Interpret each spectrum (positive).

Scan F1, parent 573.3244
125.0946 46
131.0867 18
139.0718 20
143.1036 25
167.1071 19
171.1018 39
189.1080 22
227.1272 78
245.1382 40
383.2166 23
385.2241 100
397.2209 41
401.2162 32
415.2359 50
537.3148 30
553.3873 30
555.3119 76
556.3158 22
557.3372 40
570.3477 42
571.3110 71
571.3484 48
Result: Low-mass fragments fit 171.1018 C9H15O3+. Retention time: 311 s.

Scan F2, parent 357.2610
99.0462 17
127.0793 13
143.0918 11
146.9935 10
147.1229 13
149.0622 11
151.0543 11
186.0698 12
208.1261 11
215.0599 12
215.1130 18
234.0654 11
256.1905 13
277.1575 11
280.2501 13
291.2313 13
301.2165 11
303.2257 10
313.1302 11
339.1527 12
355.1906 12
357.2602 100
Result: Tentative composition C18H38NaO5+. This ion alone may not settle the call. Retention time: 311 s.

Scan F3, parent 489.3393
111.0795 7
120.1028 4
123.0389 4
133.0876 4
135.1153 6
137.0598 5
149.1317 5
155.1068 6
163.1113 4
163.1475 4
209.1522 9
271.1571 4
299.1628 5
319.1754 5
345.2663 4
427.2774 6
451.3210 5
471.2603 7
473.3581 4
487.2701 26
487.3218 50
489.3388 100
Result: Low-mass fragments fit 163.1475 C12H19+, 163.1113 C11H15O+, 155.1068 C9H15O2+, 137.0598 C8H9O2+. Retention time: 313 s.

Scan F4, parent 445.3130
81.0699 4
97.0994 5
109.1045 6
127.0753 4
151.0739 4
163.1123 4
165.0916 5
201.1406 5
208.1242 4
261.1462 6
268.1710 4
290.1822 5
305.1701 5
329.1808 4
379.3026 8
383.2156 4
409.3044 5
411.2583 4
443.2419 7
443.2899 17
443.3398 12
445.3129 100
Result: Low-mass fragments fit 127.0753 C7H11O2+, 81.0699 C6H9+. Retention time: 313 s.

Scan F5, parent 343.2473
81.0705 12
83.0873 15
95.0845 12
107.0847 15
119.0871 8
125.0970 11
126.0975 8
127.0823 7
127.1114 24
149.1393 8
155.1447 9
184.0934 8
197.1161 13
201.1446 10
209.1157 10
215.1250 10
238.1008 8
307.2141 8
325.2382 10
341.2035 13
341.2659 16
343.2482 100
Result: Low-mass fragments fit 149.1393 C5H17N4O+, 127.1114 C8H15O+. Retention time: 314 s.

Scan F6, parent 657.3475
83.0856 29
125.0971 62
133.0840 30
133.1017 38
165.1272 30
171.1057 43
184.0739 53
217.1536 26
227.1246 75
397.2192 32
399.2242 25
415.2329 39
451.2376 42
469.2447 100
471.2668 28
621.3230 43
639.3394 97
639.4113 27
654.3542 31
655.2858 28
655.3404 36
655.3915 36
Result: Low-mass fragments fit 165.1272 C11H17O+, 83.0856 C6H11+. Retention time: 314 s.

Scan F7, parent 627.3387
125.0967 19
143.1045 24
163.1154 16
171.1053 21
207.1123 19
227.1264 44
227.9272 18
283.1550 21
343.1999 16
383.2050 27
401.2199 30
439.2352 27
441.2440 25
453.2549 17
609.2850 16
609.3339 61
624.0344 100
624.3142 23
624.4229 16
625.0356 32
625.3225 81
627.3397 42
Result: No confident match or formula. Retention time: 315 s.

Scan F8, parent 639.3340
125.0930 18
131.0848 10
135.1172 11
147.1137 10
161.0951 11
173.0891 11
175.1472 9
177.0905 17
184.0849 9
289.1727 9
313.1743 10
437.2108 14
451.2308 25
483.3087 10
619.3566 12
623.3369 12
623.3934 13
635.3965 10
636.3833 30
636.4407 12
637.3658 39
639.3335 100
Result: Tentative composition C31H52NaO12+. A better scan would help confirm this. Retention time: 316 s.

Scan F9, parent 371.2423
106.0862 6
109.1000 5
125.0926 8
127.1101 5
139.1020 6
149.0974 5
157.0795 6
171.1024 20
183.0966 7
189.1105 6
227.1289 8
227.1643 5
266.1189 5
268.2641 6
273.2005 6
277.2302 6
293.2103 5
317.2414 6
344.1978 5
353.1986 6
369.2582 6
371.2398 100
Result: Low-mass fragments fit 106.0862 C4H12NO2+. Retention time: 317 s.

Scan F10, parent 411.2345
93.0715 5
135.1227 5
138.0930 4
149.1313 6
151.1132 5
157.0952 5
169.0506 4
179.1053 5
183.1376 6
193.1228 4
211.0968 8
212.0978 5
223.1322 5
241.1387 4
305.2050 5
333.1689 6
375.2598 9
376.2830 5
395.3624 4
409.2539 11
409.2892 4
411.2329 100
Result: Tentative composition C20H36NaO7+. This ion alone may not settle the call. Retention time: 317 s.

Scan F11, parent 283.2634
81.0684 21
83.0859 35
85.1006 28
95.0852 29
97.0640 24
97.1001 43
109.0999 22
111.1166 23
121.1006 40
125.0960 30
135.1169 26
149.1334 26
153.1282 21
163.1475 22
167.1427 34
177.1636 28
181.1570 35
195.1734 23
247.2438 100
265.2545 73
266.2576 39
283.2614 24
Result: Ion formula C18H35O2+; adduct and structure open. A better scan would help confirm this. Retention time: 319 s.

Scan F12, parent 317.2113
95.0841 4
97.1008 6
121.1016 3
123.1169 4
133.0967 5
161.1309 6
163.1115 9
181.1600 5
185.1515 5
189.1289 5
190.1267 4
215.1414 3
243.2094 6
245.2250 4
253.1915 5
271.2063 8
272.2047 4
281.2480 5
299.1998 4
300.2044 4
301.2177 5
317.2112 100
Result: C20H29O3+; most likely C20H28O3 as [M+H]+. No structure assigned. Retention time: 320 s.

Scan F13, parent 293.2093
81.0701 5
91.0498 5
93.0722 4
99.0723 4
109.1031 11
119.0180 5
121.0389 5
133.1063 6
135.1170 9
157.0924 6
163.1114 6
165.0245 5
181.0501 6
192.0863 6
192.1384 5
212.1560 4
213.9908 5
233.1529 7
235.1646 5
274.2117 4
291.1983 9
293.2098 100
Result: Tentative composition C16H30NaO3+. This ion alone may not settle the call. Retention time: 320 s.

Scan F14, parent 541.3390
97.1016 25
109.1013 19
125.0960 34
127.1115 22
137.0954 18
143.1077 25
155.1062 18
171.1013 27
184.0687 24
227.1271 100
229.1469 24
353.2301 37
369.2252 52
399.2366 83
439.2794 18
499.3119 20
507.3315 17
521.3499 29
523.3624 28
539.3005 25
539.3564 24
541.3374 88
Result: Low-mass fragments fit 171.1013 C9H15O3+, 155.1062 C9H15O2+, 127.1115 C8H15O+, 125.0960 C8H13O+, 109.1013 C8H13+. Retention time: 321 s.

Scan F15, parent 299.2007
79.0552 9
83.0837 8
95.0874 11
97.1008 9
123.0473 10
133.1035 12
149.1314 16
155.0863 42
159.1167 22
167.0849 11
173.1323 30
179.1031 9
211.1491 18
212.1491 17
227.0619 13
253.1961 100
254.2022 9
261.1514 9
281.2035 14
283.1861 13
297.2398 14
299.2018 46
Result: Ion formula C20H27O2+; adduct and structure open. Retention time: 321 s.

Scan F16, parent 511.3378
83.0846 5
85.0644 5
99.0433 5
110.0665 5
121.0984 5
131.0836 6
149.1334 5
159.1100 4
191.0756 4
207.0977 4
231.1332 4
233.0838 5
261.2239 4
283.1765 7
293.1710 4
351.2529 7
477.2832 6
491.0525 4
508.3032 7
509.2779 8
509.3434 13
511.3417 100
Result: Tentative composition C30H48NaO5+. A better scan would help confirm this. Retention time: 322 s.

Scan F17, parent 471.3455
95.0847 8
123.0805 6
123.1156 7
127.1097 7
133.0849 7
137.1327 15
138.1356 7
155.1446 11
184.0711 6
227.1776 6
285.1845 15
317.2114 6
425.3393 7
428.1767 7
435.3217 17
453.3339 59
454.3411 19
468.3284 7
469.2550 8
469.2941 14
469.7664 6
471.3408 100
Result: Precursor loses H2O to 453.3339, CH2O2 to 425.3393. Low-mass fragments fit 137.1327 C10H17+, 123.0805 C8H11O+. Retention time: 323 s.

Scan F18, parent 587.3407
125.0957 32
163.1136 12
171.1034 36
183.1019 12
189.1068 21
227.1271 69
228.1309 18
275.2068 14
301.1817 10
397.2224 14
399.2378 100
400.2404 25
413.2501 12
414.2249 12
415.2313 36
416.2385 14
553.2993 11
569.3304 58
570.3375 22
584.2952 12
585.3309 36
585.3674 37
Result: Tentative composition C30H51O11+. Retention time: 323 s.
Annotated peaks: 570.3375 C30H50O10+•; 569.3304 C30H49O10+ loss of H2O; 553.2993 C29H45O10+ loss of CH6O; 415.2313 C21H35O8+; 414.2249 C21H34O8+•; 399.2378 C21H35O7+; 397.2224 C21H33O7+; 227.1271 C12H19O4+; 183.1019 C10H15O3+; 125.0957 C8H13O+

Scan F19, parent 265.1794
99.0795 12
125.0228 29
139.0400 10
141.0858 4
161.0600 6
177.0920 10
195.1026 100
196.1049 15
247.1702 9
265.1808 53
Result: Tentative composition C16H25O3+. Retention time: 324 s.

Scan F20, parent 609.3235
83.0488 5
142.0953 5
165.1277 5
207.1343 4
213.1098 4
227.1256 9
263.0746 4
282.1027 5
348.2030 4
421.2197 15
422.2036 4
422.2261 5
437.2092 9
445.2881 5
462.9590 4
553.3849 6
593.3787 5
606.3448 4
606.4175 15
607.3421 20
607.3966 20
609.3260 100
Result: Tentative composition C30H50NaO11+. This ion alone may not settle the call. Retention time: 324 s.

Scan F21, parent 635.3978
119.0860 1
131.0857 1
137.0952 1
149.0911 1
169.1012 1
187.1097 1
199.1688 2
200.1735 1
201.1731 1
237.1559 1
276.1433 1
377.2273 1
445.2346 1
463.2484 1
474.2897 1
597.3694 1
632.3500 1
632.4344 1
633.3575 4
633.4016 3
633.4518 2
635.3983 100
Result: Low-mass fragments fit 169.1012 C13H13+, 131.0857 C10H11+. Retention time: 328 s.

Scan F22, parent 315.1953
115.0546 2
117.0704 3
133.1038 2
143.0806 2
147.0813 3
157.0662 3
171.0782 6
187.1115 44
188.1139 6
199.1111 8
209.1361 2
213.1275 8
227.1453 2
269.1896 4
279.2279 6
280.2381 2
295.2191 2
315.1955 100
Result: [M+H]+ of C20H26O3; a weak lead is CC(C)c1ccc2c(c1)C(=O)CC1C(C)(C(=O)O)CCCC21C or something close to it. A better scan would help confirm this. Estimated probability 0.54. Retention time: 329 s.
Annotated peaks: 315.1955 C20H27O3+ (precursor); 269.1896 C19H25O+ loss of CH2O2; 213.1275 C15H17O+; 199.1111 C14H15O+; 187.1115 C13H15O+; 117.0704 C9H9+; 115.0546 C9H7+
Candidates for C20H26O3 [M+H]+, with the chance of each: CC(C)c1ccc2c(c1)C(=O)CC1C(C)(C(=O)O)CCCC21C 0.38; CC(C)c1ccc2c(c1)C(=O)C(O)C1C(C)(C=O)CCCC21C 0.06; something else 0.56
